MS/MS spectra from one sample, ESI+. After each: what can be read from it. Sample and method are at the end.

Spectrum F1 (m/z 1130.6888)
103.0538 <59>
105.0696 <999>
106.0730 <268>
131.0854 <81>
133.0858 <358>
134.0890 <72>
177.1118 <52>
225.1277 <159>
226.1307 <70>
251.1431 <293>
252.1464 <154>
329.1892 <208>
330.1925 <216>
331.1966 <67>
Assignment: Fragments with one fitting formula: 133.0858 C6H13O3+, 131.0854 C10H11+, 105.0696 C8H9+, 103.0538 C8H7+. Retention 16.3 min.

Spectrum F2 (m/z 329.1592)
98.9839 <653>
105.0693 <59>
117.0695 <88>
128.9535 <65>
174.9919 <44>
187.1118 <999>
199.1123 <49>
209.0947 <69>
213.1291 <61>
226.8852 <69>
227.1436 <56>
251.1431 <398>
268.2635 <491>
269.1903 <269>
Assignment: Fragments with one fitting formula: 117.0695 C9H9+, 105.0693 C8H9+. Retention 16.4 min.

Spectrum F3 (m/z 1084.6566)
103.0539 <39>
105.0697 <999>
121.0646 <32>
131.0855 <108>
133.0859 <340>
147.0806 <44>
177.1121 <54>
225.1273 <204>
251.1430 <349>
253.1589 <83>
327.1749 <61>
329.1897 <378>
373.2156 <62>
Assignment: Fragments with one fitting formula: 133.0859 C6H13O3+, 131.0855 C10H11+, 105.0697 C8H9+. Retention 16.3 min.

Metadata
Organism: Homo sapiens
Mass spectrometer: LTQ Orbitrap Velos
Sample metadata: treatment: mock infection (no virus); material: primary lung fibroblasts; method: lipidomics LC-MS/MS, positive mode, HSS T3, LTQ Orbitrap Velos; time: 48 h
Project: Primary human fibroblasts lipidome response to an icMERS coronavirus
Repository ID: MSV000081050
